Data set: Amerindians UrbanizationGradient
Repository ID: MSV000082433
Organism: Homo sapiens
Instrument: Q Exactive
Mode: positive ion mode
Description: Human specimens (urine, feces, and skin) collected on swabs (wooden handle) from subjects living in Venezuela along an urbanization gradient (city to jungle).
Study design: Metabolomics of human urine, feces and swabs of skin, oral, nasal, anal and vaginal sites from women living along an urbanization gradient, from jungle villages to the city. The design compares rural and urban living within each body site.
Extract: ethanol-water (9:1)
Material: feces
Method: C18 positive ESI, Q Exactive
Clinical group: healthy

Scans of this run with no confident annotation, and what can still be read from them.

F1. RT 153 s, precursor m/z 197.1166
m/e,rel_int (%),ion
93.0699,18,C7H9+ (C4H8O3 lost)
107.0855,36,C8H11+ (C3H6O3 lost)
109.0647,16,C7H9O+ (C4H8O2 lost)
109.1012,15,C8H13+ (C3H4O3 lost)
119.0855,15,C9H11+ (C2H6O3 lost)
133.1011,42,
135.1167,44,
137.0598,19,C8H9O2+ (C3H8O lost)
137.0960,22,C9H13O+ (C2H4O2 lost)
151.0389,27,
151.1117,22,C10H15O+ (CH2O2 lost)
161.0960,30,C11H13O+ (2 H2O lost)
179.1065,100,C11H15O2+ (H2O lost)
197.1165,77,C11H17O3+ precursor
[M+H]+ of C11H16O3, probably Loliolide, CC1(C)CC(O)CC2(C)OC(=O)C=C12. Estimated probability 0.81.
Ranked candidates for C11H16O3 [M+H]+: Loliolide, CC1(C)CC(O)CC2(C)OC(=O)C=C12 0.81; other 0.19

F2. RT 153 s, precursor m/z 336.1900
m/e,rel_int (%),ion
55.0547,3,
86.0965,58,C5H12N+
89.0597,4,
101.0597,4,
120.0807,56,C8H10N+
133.0648,6,C9H9O+
143.1179,100,C7H15N2O+ (C10H11NO3 lost)
144.1218,3,
166.0863,40,C9H12NO2+ (C8H14N2O2 lost)
171.1128,17,C8H15N2O2+ (C9H11NO2 lost)
177.1020,13,C10H13N2O+ (C7H13NO3 lost)
194.0810,5,C10H12NO3+ (C7H14N2O lost)
219.1493,5,C13H19N2O+ (C4H7NO3 lost)
255.1014,5,
Tentatively Gly-Leu-Phe, CC(C)CC(NC(=O)CN)C(=O)NC(Cc1ccccc1)C(=O)O or a related isomer (C17H25N3O4, [M+H]+). Estimated probability 0.51.
Ranked candidates for C17H25N3O4 [M+H]+: Gly-Leu-Phe, CC(C)CC(NC(=O)CN)C(=O)NC(Cc1ccccc1)C(=O)O 0.29; Gly-Phe-Leu, CC(C)CC(NC(=O)C(Cc1ccccc1)NC(=O)CN)C(=O)O 0.05; Gly-Phe-Ile, CCC(C)C(NC(=O)C(Cc1ccccc1)NC(=O)CN)C(=O)O 0.05; Gly-Ile-Phe, CCC(C)C(NC(=O)CN)C(=O)NC(Cc1ccccc1)C(=O)O 0.05; other 0.56

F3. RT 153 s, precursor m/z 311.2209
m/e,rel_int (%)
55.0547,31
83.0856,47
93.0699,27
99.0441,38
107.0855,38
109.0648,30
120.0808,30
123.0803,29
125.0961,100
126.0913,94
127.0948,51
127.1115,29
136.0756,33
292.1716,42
Small ions: 120.0808 C8H10N+, 107.0855 C8H11+, 93.0699 C7H9+, 83.0856 C6H11+, 55.0547 C4H7+.

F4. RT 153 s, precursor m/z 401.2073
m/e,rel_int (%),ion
70.0654,19,C4H8N+
72.0810,30,C4H10N+
83.0856,15,C6H11+
84.0809,18,C5H10N+
86.0965,85,C5H12N+
107.0492,15,C7H7O+
120.0810,10,C8H10N+
126.0913,24,C7H12NO+
129.1020,17,C6H13N2O+
139.0390,13,C7H7O3+
143.1179,12,C7H15N2O+
245.1858,10,
258.1121,100,C15H16NO3+ (C7H13NO2 lost)
276.1225,80,C15H18NO4+ (C7H11NO lost)
C22H29N2O5+; most likely C22H28N2O5 as [M+H]+. No structure assigned. Class: Phenols. This scan alone may not settle the call. Estimated probability 0.84.
Ranked candidates for C22H28N2O5 [M+H]+: O=C(CCc1ccc(O)cc1)NCCCCNC(=O)CCc1ccc(O)c(O)c1 (in silico) 0.17; other 0.83

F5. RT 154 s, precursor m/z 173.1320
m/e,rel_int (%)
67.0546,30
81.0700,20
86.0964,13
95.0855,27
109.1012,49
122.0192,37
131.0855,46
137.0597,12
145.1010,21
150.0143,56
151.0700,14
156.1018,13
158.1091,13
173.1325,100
Neutral losses: C2H4 to 145.1010, C3H6 to 131.0855, C6H6 to 95.0855. Small ions: 145.1010 C11H13+, 131.0855 C10H11+, 109.1012 C8H13+, 95.0855 C7H11+, 81.0700 C6H9+, 67.0546 C5H7+.

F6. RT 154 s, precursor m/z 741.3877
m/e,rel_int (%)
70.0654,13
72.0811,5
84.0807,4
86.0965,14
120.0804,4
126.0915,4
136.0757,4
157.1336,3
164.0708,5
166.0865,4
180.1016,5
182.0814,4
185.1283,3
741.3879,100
Small ions: 120.0804 C8H10N+, 86.0965 C5H12N+, 84.0807 C5H10N+, 72.0811 C4H10N+, 70.0654 C4H8N+.

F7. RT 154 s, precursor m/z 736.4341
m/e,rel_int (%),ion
69.0338,12,C4H5O+
83.0493,6,C5H7O+
86.0966,4,
87.0441,36,C4H7O2+
89.0597,100,C4H9O2+
99.0440,25,C5H7O2+
111.0440,14,C6H7O2+
125.0596,7,C7H9O2+
131.0703,6,C6H11O3+
133.0858,56,
137.0596,5,C8H9O2+
155.0702,15,C8H11O3+
173.0807,5,C8H13O4+
177.1121,13,C8H17O4+
C32H66NO17+; most likely C32H62O17 as [M+NH4]+. No structure assigned. Estimated probability 0.88.
Ranked candidates for C32H62O17 [M+NH4]+: OCCOCCOCCOCCOCCOCCOCCOC1COC2C(OCCOCCOCCOCCOCCOCCO)COC12 (in silico) 0.12; other 0.88

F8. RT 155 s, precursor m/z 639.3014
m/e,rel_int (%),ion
124.0757,27,C7H10NO+
142.0863,66,C7H12NO2+
148.0757,28,C9H10NO+
164.0706,29,C9H10NO2+
166.0863,100,C9H12NO2+
174.0550,70,C10H8NO2+
182.0812,31,C9H12NO3+
299.1381,21,C17H19N2O3+
307.1647,21,C16H23N2O4+
311.1383,24,C18H19N2O3+
313.1538,32,C18H21N2O3+
339.1342,59,C19H19N2O4+
454.2336,30,C25H32N3O5+ (C8H11NO4 lost)
621.2922,42,C33H41N4O8+ (H2O lost)
C33H43N4O9+; most likely C33H42N4O9 as [M+H]+. No structure assigned. Estimated probability 0.89.

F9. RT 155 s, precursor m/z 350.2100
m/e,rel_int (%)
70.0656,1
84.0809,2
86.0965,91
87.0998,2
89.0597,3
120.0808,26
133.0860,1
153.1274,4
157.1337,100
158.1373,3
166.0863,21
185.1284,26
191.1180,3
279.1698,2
Ranked ion formulas (unconfirmed): C15H32N3O4S+, score 0.10. Small ions: 120.0808 C8H10N+, 86.0965 C5H12N+.

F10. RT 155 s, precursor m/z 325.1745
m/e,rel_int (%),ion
55.0547,1,
83.0856,3,
126.0913,5,C7H12NO+ (C9H13NO4 lost)
136.0756,12,C8H10NO+ (C8H15NO4 lost)
164.0705,100,C9H10NO2+ (C7H15NO3 lost)
165.0740,4,
182.0811,61,C9H12NO3+ (C7H13NO2 lost)
183.0845,2,
Best ion formula, uncertain: C16H25N2O5+. Another ion of the same compound would help confirm this. Estimated probability 0.55.

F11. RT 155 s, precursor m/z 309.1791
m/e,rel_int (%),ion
55.0548,15,C4H7+
81.0700,2,
83.0857,37,C6H11+
109.0648,2,
126.0913,100,C7H12NO+ (C9H13NO3 lost)
127.0948,3,
138.0914,5,C8H12NO+ (C8H13NO3 lost)
152.0707,2,
164.0707,5,C9H10NO2+ (C7H15NO2 lost)
165.0742,6,
166.0864,31,C9H12NO2+ (C7H13NO2 lost)
184.0971,3,
291.1697,49,C16H23N2O3+ (H2O lost)
292.1729,4,
Best ion formula, uncertain: C16H25N2O4+. This scan alone may not settle the call. Estimated probability 0.74.

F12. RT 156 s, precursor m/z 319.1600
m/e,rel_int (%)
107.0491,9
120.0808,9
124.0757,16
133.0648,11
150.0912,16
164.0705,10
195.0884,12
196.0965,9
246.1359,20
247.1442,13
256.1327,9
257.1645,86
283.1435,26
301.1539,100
Small ions: 120.0808 C8H10N+.

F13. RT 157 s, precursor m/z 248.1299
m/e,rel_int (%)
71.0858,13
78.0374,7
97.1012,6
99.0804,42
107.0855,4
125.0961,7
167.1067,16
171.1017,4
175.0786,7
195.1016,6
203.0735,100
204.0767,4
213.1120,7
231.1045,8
Ranked ion formulas (unconfirmed): C11H22NO3S+, score 0.80. The first would be C11H21NO3S as [M+H]+. Assuming C11H22NO3S+: fragment formulas: 231.1045 C11H19O3S+, 203.0735 C9H15O3S+, 175.0786 C8H15O2S+, 171.1017 C9H15O3+, 167.1067 C10H15O2+, 125.0961 C8H13O+, 107.0855 C8H11+, 99.0804 C6H11O+, 97.1012 C7H13+, 78.0374 C2H8NS+, 71.0858 C5H11+. Neutral losses: C2H7N to 203.0735.

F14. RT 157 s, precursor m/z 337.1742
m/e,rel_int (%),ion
83.0856,2,
86.0965,3,
122.0964,2,
124.0756,11,C7H10NO+
126.0913,3,
136.0756,9,C8H10NO+
143.1178,2,
150.0913,7,C9H12NO+ (C8H13NO4 lost)
164.0706,100,C9H10NO2+ (C8H15NO3 lost)
165.0742,3,
166.0862,2,
168.0478,4,
182.0811,81,C9H12NO3+ (C8H13NO2 lost)
183.0846,3,
Best ion formula, uncertain: C17H25N2O5+. This scan alone may not settle the call. Estimated probability 0.89.

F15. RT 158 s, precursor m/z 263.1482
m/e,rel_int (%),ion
55.0547,15,C4H7+
67.0545,10,C5H7+ (C7H16O6 lost)
81.0700,7,C6H9+ (C6H14O6 lost)
83.0856,22,C6H11+ (C6H12O6 lost)
97.1012,77,C7H13+ (C5H10O6 lost)
107.0855,20,C8H11+ (C4H12O6 lost)
125.0960,100,C8H13O+ (C4H10O5 lost)
135.0803,9,C9H11O+ (C3H12O5 lost)
153.0909,8,C9H13O2+ (C3H10O4 lost)
171.1014,19,C9H15O3+ (C3H8O3 lost)
189.1120,82,C9H17O4+ (C3H6O2 lost)
227.1277,85,C12H19O4+ (2 H2O lost)
228.1311,6,
245.1381,50,C12H21O5+ (H2O lost)
Likely the lipid MG 9:1;O2 (C12H22O6, [M+H]+). Estimated probability 0.78.

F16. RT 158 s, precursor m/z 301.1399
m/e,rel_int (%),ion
107.0491,100,C7H7O+ (C9H15NaO3 lost)
121.0647,15,C8H9O+ (C8H13NaO3 lost)
123.0440,11,C7H7O2+ (C9H15NaO2 lost)
133.0647,16,C9H9O+ (C7H13NaO3 lost)
145.0647,9,C10H9O+ (C6H13NaO3 lost)
149.0597,5,C9H9O2+ (C7H13NaO2 lost)
159.0805,10,C11H11O+ (C5H11NaO3 lost)
171.0804,9,C12H11O+ (C4H11NaO3 lost)
189.0909,9,C12H13O2+ (C4H9NaO2 lost)
237.0909,4,
245.0695,6,
265.1216,16,
267.1588,4,
283.1317,5,C16H20NaO3+ (H2O lost)
Best ion formula, uncertain: C16H22NaO4+. Another ion of the same compound would help confirm this. Estimated probability 0.89.

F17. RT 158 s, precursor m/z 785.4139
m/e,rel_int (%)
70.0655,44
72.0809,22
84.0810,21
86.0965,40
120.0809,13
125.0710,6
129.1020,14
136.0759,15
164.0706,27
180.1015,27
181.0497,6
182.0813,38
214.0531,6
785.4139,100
Small ions: 120.0809 C8H10N+, 86.0965 C5H12N+, 84.0810 C5H10N+, 72.0809 C4H10N+, 70.0655 C4H8N+.

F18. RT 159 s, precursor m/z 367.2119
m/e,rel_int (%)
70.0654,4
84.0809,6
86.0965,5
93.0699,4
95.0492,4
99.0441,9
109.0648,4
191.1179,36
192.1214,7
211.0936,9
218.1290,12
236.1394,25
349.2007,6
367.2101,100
Ranked ion formulas (unconfirmed): C21H27N4O2+, score 0.23. Neutral losses: H2O to 349.2007. Small ions: 93.0699 C7H9+, 86.0965 C5H12N+, 84.0809 C5H10N+, 70.0654 C4H8N+.

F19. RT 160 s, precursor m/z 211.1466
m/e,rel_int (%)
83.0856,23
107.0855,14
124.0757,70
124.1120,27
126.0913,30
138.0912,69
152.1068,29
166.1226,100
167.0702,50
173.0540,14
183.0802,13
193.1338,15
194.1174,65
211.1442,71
Small ions: 107.0855 C8H11+, 83.0856 C6H11+.

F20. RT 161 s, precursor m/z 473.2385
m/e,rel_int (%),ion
70.0655,12,C4H8N+
86.0965,18,C5H12N+
123.0552,35,C6H7N2O+
125.0709,22,C6H9N2O+
137.0707,9,C7H9N2O+
169.0608,80,C7H9N2O3+
180.1018,54,C10H14NO2+
181.0608,29,C8H9N2O3+
273.1468,57,
274.1542,30,C15H20N3O2+ (C9H13NO4 lost)
348.1556,100,C17H22N3O5+ (C7H11NO lost)
349.1586,7,
399.2390,48,C22H31N4O3+ (C2H2O3 lost)
473.2401,51,C24H33N4O6+ precursor
C24H33N4O6+; most likely C24H32N4O6 as [M+H]+. No structure assigned. This scan alone may not settle the call. Estimated probability 0.79.

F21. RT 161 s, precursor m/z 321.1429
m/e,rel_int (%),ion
108.0808,5,C7H10N+
126.0913,6,C7H12NO+ (C9H9NO4 lost)
133.0647,17,C9H9O+ (C7H12N2O4 lost)
164.0706,4,
173.0960,4,C12H13O+ (C4H8N2O4 lost)
180.1019,4,C10H14NO2+ (C6H7NO3 lost)
196.0968,22,C10H14NO3+ (C6H7NO2 lost)
243.1127,26,C14H15N2O2+ (C2H6O3 lost)
257.1282,19,C15H17N2O2+ (CH2O2 + H2O lost)
258.1119,35,C15H16NO3+ (CH5NO2 lost)
285.1228,100,C16H17N2O3+ (2 H2O lost)
286.1306,5,
303.1338,19,C16H19N2O4+ (H2O lost)
304.1160,10,C16H18NO5+ (NH3 lost)
Best ion formula, uncertain: C16H21N2O5+. Estimated probability 0.81.

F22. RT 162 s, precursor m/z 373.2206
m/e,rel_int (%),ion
69.0702,7,C5H9+
95.0855,19,C7H11+
107.0855,11,C8H11+
109.1012,75,C8H13+
119.0855,38,C9H11+
121.1011,11,
123.0804,10,C8H11O+
133.1011,19,
135.1167,100,
137.0960,14,C9H13O+
151.1481,10,C11H19+
175.1481,57,C13H19+ (C6H14O7 lost)
193.1586,68,C13H21O+ (C6H12O6 lost)
211.1693,50,C13H23O2+ (C6H10O5 lost)
C19H33O7+; most likely C19H32O7 as [M+H]+. No structure assigned. Class: Fatty Acyls. Estimated probability 0.98.
Ranked candidates for C19H32O7 [M+H]+: CC1=CC(=O)CC(C)(C)C1CCC(C)OC1OC(CO)C(O)C(O)C1O 0.12; other 0.88

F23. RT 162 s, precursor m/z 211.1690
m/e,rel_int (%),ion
83.0856,26,C6H11+ (C7H12O2 lost)
95.0855,37,C7H11+ (C6H12O2 lost)
107.0855,25,C8H11+ (C5H12O2 lost)
109.1012,100,C8H13+ (C5H10O2 lost)
119.0855,32,
124.0757,31,
126.0913,26,
133.1011,31,
135.1167,92,
138.0912,34,
166.1227,43,
167.0702,38,
175.1481,32,C13H19+ (2 H2O lost)
194.1174,33,
C13H23O2+; most likely C13H22O2 as [M+H]+. No structure assigned. Estimated probability 0.80.

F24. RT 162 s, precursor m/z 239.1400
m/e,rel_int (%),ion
55.0547,27,C4H7+ (C8H12N2O3 lost)
81.0700,4,C6H9+ (C6H10N2O3 lost)
83.0857,63,C6H11+ (C6H8N2O3 lost)
93.0700,3,
95.0855,4,C7H11+ (C5H8N2O3 lost)
107.0491,14,C7H7O+ (C5H12N2O2 lost)
119.0854,4,C9H11+ (C3H8N2O3 lost)
126.0913,100,C7H12NO+ (C5H7NO2 lost)
133.1011,4,
145.0647,6,C10H9O+ (C2H10N2O2 lost)
149.0596,4,
175.1113,3,
195.1492,10,C11H19N2O+ (CO2 lost)
239.1391,4,C12H19N2O3+ precursor
C12H19N2O3+; most likely C12H18N2O3 as [M+H]+. No structure assigned. Estimated probability 0.87.

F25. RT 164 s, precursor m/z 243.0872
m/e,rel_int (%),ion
71.0494,5,C4H7O+ (C8H4N4O lost)
73.0650,4,
93.0699,3,
95.0855,2,
97.0648,4,
99.0804,5,
165.1273,2,
172.0869,16,C10H10N3+ (C2HNO2 lost)
183.1379,5,
189.0911,2,C10H11N3O+•
198.0658,2,C11H8N3O+ (CH3NO lost)
200.0818,3,C11H10N3O+ (HNCO lost)
216.0768,15,C11H10N3O2+ (HCN lost)
243.0875,100,C12H11N4O2+ precursor
[M+H]+ of C12H10N4O2, probably lumichrome, Cc1cc2nc3[nH]c(=O)[nH]c(=O)c3nc2cc1C. Estimated probability 0.80.
Ranked candidates for C12H10N4O2 [M+H]+: lumichrome, Cc1cc2nc3[nH]c(=O)[nH]c(=O)c3nc2cc1C 0.80; 6,9-dimethyl-1H-benzo[g]pteridine-2,4-dione, Cc1ccc(C)c2nc3c(=O)[nH]c(=O)[nH]c3nc12 0.04; 1,8-dimethylbenzo[g]pteridine-2,4-dione, Cc1ccc2nc3c(=O)[nH]c(=O)n(C)c3nc2c1 0.04; other 0.12

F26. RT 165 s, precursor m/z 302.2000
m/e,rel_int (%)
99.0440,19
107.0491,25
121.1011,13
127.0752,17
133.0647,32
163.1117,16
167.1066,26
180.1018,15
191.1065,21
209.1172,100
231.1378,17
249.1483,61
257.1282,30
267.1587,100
No annotation.

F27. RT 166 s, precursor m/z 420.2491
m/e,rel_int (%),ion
84.0809,9,C5H10N+
108.0807,7,C7H10N+
126.0913,9,C7H12NO+
128.0705,28,C6H10NO2+
168.1019,34,C9H14NO2+
174.1277,29,C12H16N+
180.1018,18,C10H14NO2+
216.1383,8,C14H18NO+
234.1488,100,C14H20NO2+ (C8H14N2O3 lost)
277.1541,9,C15H21N2O3+ (C7H13NO2 lost)
293.1852,16,C16H25N2O3+ (C6H9NO2 lost)
295.1644,15,C15H23N2O4+ (C7H11NO lost)
359.2327,16,C21H31N2O3+ (CH3NO2 lost)
420.2491,55,C22H34N3O5+ precursor
Best ion formula, uncertain: C22H34N3O5+. Estimated probability 0.76.

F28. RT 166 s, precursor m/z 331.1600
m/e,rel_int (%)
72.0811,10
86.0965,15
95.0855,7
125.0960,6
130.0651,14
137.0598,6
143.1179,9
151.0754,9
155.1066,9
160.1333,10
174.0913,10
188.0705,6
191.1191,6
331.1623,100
Small ions: 130.0651 C9H8N+, 95.0855 C7H11+, 86.0965 C5H12N+, 72.0811 C4H10N+.

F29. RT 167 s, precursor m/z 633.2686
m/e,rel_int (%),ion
107.0491,22,C7H7O+
133.0647,38,C9H9O+
134.0680,1,
145.0647,7,C10H9O+
159.0806,2,
161.0596,5,C10H9O2+
179.0701,2,
187.0753,21,C12H11O2+
205.0859,12,C12H13O3+
239.1066,4,C16H15O2+
263.1063,15,C18H15O2+
281.1166,100,C18H17O3+
282.1200,7,
299.1269,2,
Best ion formula, uncertain: C36H41O10+. Another ion of the same compound would help confirm this. Estimated probability 0.55.
